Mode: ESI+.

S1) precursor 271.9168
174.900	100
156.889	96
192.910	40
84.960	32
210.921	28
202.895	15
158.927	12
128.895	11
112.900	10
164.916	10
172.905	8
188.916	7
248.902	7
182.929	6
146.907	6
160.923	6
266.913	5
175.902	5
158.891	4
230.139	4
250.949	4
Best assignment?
Reads as inorganic or metal-containing ion. Elutes at 13.3 min.

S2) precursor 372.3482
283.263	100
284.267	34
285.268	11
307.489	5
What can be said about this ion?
[M]+ of C22H46NO3; a weak lead is 2-hexadecanoyloxyethyl-(2-hydroxyethyl)-dimethylazanium, CCCCCCCCCCCCCCCC(=O)OCC[N+](C)(C)CCO or something close to it. Elutes at 7.6 min.
Assigned peaks: 283.263 C18H35O2+ (loss of C4H11NO)
Candidates for C22H46NO3 [M]+, with the chance of each: 2-hexadecanoyloxyethyl-(2-hydroxyethyl)-dimethylazanium, CCCCCCCCCCCCCCCC(=O)OCC[N+](C)(C)CCO: 0.63 | none of these: 0.37

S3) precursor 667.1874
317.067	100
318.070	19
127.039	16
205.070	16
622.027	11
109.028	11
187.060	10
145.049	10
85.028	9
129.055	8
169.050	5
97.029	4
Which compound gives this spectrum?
Likely formula C30H34O17 ([M+H]+, ion C30H35O17+). Elutes at 4.5 min.

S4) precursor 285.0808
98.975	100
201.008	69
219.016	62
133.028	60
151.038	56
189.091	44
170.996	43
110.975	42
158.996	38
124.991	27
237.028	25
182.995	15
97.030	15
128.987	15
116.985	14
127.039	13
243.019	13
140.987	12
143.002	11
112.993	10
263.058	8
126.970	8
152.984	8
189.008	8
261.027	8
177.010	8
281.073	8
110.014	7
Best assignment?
Low-mass fragments fit 127.039 C6H7O3+. No formula scored well. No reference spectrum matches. Elutes at 3.9 min.

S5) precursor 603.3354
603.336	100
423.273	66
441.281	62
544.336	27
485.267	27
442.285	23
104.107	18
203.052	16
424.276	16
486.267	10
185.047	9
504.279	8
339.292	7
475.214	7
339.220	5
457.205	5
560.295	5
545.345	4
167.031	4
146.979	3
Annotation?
Ion formula C28H52NaO12+; adduct and structure open. This scan alone may not settle the call. Elutes at 7.2 min.

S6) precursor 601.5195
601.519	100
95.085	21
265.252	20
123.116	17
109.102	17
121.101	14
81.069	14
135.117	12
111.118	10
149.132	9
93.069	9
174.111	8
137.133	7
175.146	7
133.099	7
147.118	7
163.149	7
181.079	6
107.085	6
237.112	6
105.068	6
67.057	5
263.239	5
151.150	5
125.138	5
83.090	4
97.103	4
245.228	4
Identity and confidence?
Likely formula C39H70O5 ([M+H-H2O]+, ion C39H69O4+). Elutes at 12.2 min.
Assigned peaks: 81.069 C6H9+ | 93.069 C7H9+ | 95.085 C7H11+ | 107.085 C8H11+ | 109.102 C8H13+ | 121.101 C9H13+ | 135.117 C10H15+ | 137.133 C10H17+ | 149.132 C11H17+ | 237.112 C13H17O4+ | 265.252 C18H33O+ | 601.519 C39H69O4+ (precursor)

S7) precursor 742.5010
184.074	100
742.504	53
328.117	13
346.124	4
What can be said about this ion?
Likely the lipid PC 32:4;O (C40H72NO9P, [M+H]+). This scan alone may not settle the call. Elutes at 8.7 min.
Assigned peaks: 184.074 C5H15NO4P+ | 328.117 C18H18NO5+ | 742.504 C40H73NO9P+ (precursor)

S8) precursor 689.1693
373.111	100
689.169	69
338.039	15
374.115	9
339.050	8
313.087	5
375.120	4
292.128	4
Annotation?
Likely formula C30H34O17 ([M+Na]+, ion C30H34NaO17+). Class: Flavonoids. Elutes at 4.5 min.
Assigned peaks: 338.039 C16H11NaO7+• | 339.050 C18H11O7+ | 373.111 C14H22NaO10+ | 689.169 C30H34NaO17+ (precursor)
Candidates for C30H34O17 [M+Na]+, with the chance of each: COc1cc(-c2oc3cc(O)cc(O)c3c(=O)c2OC2OC(COC3OC(C)C(O)C(O)C3O)C(O)C(O)C2OC(C)=O)ccc1O: 0.06 | COc1ccc(-c2oc3cc(O)cc(O)c3c(=O)c2OC2OC(COC3OC(C)C(O)C(O)C3O)C(O)C(O)C2OC(C)=O)cc1O: 0.05 | none of these: 0.89

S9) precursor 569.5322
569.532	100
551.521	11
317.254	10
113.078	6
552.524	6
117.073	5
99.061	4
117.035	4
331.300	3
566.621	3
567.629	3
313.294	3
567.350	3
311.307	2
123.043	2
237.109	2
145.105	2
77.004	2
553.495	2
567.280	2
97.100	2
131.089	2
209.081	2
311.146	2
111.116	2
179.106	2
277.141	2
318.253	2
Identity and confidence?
Mass differences fit H2O to 551.521. No formula scored well. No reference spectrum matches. Elutes at 8.9 min.

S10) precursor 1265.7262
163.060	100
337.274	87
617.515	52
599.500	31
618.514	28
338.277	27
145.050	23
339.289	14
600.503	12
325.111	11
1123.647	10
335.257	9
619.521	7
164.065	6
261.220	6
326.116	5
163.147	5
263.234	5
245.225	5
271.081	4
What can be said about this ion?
Low-mass fragments fit 163.147 C12H19+, 163.060 C6H11O5+, 145.050 C7H5N4+. Possible markers: 163.060 (hexose oxonium). No formula scored well. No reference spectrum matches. Elutes at 9.5 min.

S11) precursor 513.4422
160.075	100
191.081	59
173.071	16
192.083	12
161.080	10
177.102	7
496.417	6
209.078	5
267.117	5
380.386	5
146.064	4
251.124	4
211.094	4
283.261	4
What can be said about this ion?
[M+H]+ of C33H56N2O2; a weak lead is N-[2-(5-hydroxy-1H-indol-3-yl)ethyl]tricosanamide, CCCCCCCCCCCCCCCCCCCCCCC(=O)NCCc1c[nH]c2ccc(O)cc12 or something close to it. Class: Indoles and derivatives. Elutes at 10.3 min.
Assigned peaks: 160.075 C10H10NO+ | 173.071 C10H9N2O+ | 177.102 C10H13N2O+ | 191.081 C10H11N2O2+
Candidates for C33H56N2O2 [M+H]+, with the chance of each: N-[2-(5-hydroxy-1H-indol-3-yl)ethyl]tricosanamide, CCCCCCCCCCCCCCCCCCCCCCC(=O)NCCc1c[nH]c2ccc(O)cc12: 0.67 | none of these: 0.33

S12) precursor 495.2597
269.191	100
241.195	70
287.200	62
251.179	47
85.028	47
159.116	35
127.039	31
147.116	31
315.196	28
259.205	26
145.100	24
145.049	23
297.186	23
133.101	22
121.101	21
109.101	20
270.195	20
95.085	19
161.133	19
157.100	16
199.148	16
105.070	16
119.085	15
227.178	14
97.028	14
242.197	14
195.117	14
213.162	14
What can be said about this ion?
Ion formula C26H39O9+; adduct and structure open. Elutes at 4.4 min.
Assigned peaks: 85.028 C4H5O2+ | 95.085 C7H11+ | 97.028 C5H5O2+ | 105.070 C8H9+ | 109.101 C8H13+ | 119.085 C9H11+ | 121.101 C9H13+ | 127.039 C6H7O3+ | 133.101 C10H13+ | 145.049 C6H9O4+ | 145.100 C11H13+ | 147.116 C11H15+ | 157.100 C12H13+ | 159.116 C12H15+ | 161.133 C12H17+ | 195.117 C15H15+ | 199.148 C15H19+ | 241.195 C18H25+ | 251.179 C19H23+ | 259.205 C18H27O+ | 287.200 C19H27O2+ | 315.196 C20H27O3+

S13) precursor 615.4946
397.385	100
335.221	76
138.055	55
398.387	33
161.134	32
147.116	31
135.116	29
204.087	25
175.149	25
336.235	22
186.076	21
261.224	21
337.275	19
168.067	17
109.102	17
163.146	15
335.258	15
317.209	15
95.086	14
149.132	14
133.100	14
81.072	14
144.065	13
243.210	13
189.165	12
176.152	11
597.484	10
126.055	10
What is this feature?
Mass differences fit H2O to 597.484. Low-mass fragments fit 149.132 C11H17+, 147.116 C11H15+, 144.065 C6H10NO3+, 138.055 C7H8NO2+, 126.055 C6H8NO2+, 95.086 C7H11+. No formula scored well. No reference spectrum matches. Elutes at 9.5 min.

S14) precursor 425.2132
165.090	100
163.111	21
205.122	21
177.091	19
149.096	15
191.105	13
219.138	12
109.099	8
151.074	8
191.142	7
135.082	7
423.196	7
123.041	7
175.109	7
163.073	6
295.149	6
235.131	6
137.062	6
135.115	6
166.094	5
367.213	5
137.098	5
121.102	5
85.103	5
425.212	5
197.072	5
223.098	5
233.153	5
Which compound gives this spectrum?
Low-mass fragments fit 163.111 C11H15O+, 149.096 C10H13O+. No formula scored well. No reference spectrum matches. Elutes at 11.1 min.

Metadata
Source given for the study: food metagenome
Acquired on: maXis
Preparation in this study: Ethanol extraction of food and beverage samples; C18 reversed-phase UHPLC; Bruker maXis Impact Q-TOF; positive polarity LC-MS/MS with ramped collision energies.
Extract: ethanol
Method: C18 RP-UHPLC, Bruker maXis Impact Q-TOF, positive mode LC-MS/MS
Material: food and beverage
Dataset: Global Foodomics dataset 3500
Tags: food
Repository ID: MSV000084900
